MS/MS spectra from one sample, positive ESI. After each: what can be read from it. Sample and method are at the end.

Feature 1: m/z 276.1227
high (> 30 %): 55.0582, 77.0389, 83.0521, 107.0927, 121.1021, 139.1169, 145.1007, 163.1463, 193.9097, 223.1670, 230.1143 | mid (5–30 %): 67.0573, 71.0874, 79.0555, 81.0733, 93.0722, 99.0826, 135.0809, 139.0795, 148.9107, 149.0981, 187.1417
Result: Ion formula probably C15H18NO4+. Some main peaks are unassigned, so the spectrum may be mixed. It comes off at 1066 s.

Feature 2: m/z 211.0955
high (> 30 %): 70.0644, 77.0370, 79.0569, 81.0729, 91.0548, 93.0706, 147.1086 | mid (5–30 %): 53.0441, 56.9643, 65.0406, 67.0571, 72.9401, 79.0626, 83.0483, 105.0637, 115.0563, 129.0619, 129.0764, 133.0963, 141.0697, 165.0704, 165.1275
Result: Fragments with one fitting formula: 93.0706 C7H9+, 91.0548 C7H7+, 70.0644 C4H8N+. It comes off at 1068 s.

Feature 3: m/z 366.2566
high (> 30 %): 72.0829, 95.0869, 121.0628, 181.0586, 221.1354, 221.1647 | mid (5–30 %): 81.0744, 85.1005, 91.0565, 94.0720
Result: Fragments with one fitting formula: 95.0869 C7H11+, 85.1005 C6H13+. It comes off at 1069 s.

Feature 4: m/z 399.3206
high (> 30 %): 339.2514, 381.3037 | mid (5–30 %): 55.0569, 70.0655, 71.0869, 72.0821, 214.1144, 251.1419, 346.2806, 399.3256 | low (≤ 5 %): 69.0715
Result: Fragments with one fitting formula: 72.0821 C4H10N+, 71.0869 C5H11+, 70.0655 C4H8N+. It comes off at 1070 s.

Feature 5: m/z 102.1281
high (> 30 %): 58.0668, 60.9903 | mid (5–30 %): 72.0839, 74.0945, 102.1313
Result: Ion formula probably C6H16N+. This spectrum alone may not be enough to confirm it. Some main peaks are unassigned, so the spectrum may be mixed. It comes off at 1070 s.

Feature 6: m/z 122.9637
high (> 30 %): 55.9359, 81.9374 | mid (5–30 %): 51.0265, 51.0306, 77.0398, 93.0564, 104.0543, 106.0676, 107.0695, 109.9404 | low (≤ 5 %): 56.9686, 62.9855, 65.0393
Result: Likely inorganic or metal-containing ion. Confidence 0.80. It comes off at 1071 s.

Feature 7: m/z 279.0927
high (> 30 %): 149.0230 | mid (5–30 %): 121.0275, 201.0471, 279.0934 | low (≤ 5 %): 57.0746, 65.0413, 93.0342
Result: Ion formula C18H16OP+; adduct and structure open. Some main peaks are unassigned, so the spectrum may be mixed. It comes off at 1072 s.

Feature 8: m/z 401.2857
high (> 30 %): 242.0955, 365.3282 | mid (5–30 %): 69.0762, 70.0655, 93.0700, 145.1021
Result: Fragments with one fitting formula: 145.1021 C11H13+, 93.0700 C7H9+, 70.0655 C4H8N+. It comes off at 1072 s.

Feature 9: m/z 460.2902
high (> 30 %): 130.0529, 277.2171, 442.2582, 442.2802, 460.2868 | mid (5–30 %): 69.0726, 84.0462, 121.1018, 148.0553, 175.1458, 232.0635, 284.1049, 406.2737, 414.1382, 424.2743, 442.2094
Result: Losses from the precursor: H2O to 442.2802. Fragments with one fitting formula: 121.1018 C9H13+. It comes off at 1072 s.

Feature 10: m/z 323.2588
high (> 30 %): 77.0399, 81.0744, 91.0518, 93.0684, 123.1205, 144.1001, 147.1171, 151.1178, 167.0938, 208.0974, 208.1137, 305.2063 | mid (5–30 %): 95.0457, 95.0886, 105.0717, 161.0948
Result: Ion formula probably C20H35O3+. This spectrum alone may not be enough to confirm it. It comes off at 1074 s.

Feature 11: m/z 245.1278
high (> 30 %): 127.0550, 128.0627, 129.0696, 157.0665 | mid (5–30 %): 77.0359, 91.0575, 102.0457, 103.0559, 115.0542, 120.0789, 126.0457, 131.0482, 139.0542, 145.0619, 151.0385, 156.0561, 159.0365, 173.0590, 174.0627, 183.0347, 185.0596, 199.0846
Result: Ion C14H17N2O2+, likely [M+H]+ of C14H16N2O2; structure open. Confidence 0.79. It comes off at 1076 s.
Fragment ions: 115.0542 C9H7+; 127.0550 C10H7+; 128.0627 C10H8+•; 129.0696 C10H9+; 139.0542 C11H7+; 173.0590 C11H9O2+; 185.0596 C12H9O2+

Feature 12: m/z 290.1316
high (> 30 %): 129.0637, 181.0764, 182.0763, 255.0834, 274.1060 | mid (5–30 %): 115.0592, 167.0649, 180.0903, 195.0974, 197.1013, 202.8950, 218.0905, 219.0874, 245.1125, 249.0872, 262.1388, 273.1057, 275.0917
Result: Ranked ion formulas (unconfirmed): C15H20N3OS+ 0.70. The first would be C15H19N3OS as [M+H]+. Assuming C15H20N3OS+: peaks explained: 273.1057 C15H17N2OS+, 262.1388 C14H20N3S+, 245.1125 C14H17N2S+, 197.1013 C11H17OS+, 181.0764 C12H9N2+, 167.0649 C8H11N2S+. Losses from the precursor: NH3 to 273.1057, CO to 262.1388, CH3NO to 245.1125. It comes off at 1076 s.

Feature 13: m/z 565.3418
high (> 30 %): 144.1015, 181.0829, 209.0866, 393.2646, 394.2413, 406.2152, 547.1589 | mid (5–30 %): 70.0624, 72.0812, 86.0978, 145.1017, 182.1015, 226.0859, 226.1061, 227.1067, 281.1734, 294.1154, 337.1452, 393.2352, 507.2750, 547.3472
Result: Ion C28H46N5O7+, likely [M+H]+ of C28H45N5O7; structure open. The selected precursor is its M+1 isotope peak. Confidence 0.84. It comes off at 1077 s.

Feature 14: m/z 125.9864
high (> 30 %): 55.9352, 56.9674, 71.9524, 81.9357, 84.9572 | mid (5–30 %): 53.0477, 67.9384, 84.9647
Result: Likely inorganic or metal-containing ion. Confidence 0.80. It comes off at 1078 s.

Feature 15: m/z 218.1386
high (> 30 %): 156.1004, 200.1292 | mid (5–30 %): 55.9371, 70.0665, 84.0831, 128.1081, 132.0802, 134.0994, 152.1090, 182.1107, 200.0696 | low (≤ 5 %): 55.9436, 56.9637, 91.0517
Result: Ion formula probably C10H20NO4+. This spectrum alone may not be enough to confirm it. Confidence 0.83. It comes off at 1078 s.
Fragment ions: 70.0665 C4H8N+; 128.1081 C7H14NO+; 132.0802 C9H10N+; 200.1292 C10H18NO3+

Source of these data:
Source given for the study: vinegar
Mass spectrometer: Agilent 5977B,  TripleTOF5600
Material: commercial vinegar
Dataset: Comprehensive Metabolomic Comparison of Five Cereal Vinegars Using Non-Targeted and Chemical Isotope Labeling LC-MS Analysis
Tags: GC-MS, LC-MS
